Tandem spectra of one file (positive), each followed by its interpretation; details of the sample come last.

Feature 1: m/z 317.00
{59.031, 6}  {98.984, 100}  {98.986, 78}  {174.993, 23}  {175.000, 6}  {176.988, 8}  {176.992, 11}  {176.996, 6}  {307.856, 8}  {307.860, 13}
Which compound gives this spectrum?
Reads as inorganic or metal-containing ion. This scan alone may not settle the call. It comes off at 13 s.

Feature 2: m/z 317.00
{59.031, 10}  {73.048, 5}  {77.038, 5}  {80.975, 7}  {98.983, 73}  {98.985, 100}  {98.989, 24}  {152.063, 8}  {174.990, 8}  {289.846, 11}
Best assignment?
Reads as inorganic or metal-containing ion. This scan alone may not settle the call. It comes off at 11 s.

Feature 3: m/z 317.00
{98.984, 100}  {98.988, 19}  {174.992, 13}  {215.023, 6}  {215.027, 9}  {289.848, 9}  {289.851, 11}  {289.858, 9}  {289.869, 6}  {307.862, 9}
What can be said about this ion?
Reads as inorganic or metal-containing ion. It comes off at 9 s.

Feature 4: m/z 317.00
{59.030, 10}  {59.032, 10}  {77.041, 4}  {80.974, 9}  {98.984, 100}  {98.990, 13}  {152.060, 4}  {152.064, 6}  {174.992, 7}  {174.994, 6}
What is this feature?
Reads as inorganic or metal-containing ion. This scan alone may not settle the call. It comes off at 13 s.

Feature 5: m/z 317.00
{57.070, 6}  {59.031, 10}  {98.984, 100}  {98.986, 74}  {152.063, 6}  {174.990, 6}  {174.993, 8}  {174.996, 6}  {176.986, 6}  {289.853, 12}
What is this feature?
Reads as inorganic or metal-containing ion. This scan alone may not settle the call. It comes off at 14 s.

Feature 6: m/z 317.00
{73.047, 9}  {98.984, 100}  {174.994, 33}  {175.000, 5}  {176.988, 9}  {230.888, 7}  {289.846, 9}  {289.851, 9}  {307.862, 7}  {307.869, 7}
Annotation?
Reads as inorganic or metal-containing ion. This scan alone may not settle the call. It comes off at 12 s.

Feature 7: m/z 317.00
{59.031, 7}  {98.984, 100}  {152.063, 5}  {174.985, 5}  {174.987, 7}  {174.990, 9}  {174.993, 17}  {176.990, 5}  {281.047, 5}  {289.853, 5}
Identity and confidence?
Reads as inorganic or metal-containing ion. This scan alone may not settle the call. It comes off at 10 s.

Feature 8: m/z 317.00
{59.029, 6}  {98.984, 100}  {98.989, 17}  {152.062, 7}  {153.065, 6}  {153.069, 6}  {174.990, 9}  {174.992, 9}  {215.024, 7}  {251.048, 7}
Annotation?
Reads as inorganic or metal-containing ion. This scan alone may not settle the call. It comes off at 11 s.

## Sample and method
Method: in-house method, reversed-phase LC-HRMS
Run type: blank
